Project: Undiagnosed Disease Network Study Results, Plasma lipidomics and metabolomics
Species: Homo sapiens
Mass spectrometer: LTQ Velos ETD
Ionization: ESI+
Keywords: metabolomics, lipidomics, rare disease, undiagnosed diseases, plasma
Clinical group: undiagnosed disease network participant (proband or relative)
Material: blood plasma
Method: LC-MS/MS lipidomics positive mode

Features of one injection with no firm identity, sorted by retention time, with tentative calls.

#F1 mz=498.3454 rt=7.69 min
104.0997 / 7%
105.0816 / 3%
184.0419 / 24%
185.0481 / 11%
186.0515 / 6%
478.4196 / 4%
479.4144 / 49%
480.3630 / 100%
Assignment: Tentative composition C24H51NO7P+. The selected precursor is its M+2 isotope peak.

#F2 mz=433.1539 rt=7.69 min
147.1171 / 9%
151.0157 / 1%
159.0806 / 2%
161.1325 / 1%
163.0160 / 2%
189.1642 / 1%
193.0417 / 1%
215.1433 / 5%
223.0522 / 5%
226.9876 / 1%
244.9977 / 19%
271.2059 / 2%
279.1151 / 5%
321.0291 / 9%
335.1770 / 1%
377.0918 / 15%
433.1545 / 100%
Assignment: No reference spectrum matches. Candidate ion formulas, none certain: C24H27NaO4P+ (100% of fragment height). Losses from the precursor: C4H8 to 377.0918. Low-mass fragments fit 161.1325 C12H17+, 147.1171 C11H15+.

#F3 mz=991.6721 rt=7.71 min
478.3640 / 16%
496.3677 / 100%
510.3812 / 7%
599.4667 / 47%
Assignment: Ion formula C48H101N2O14P2+; adduct and structure open. This scan alone may not settle the call. Estimated probability 0.97.
Peaks:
- 510.3812 = C29H52NO6+
- 496.3677 = C25H56NO4P2+
- 478.3640 = C25H53NO5P+

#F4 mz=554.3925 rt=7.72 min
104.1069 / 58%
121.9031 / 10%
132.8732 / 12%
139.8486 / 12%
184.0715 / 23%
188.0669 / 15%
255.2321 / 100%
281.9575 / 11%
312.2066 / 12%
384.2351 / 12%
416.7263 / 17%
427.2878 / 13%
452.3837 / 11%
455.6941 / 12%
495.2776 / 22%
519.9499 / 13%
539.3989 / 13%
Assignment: Tentative composition C26H57N3O7P+. This scan alone may not settle the call. Estimated probability 0.70.
Peaks:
- 452.3837 = C26H50N3O3+ loss of H7O4P
- 255.2321 = C16H31O2+
- 188.0669 = C6H10N3O4+
- 184.0715 = C7H10N3O3+
- 104.1069 = C5H14NO+

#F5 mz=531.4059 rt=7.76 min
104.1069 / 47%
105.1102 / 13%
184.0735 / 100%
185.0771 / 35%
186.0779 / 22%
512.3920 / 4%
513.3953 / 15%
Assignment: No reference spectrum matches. No confident formula. Losses from the precursor: H2O to 513.3953. Low-mass fragments fit 104.1069 C5H14NO+. Commonly read as 104.1069 (choline), though other structures fit.

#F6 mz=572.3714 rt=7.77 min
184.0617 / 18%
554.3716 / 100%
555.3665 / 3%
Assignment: Ion formula C30H55NO7P+; adduct and structure open. This scan alone may not settle the call. Some main peaks are unassigned, so the spectrum may be mixed.

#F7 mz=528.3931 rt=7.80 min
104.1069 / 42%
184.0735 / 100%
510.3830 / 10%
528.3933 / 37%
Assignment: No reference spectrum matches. No confident formula. Losses from the precursor: H2O to 510.3830. Low-mass fragments fit 104.1069 C5H14NO+. Commonly read as 104.1069 (choline), though other structures fit.

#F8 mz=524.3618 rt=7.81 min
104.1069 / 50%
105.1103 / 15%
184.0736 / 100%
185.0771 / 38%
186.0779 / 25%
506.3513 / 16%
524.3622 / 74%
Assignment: Ion formula C26H53NO7P+; adduct and structure open. Class: Glycerophospholipids. The selected precursor is its M+2 isotope peak. Estimated probability 0.98.
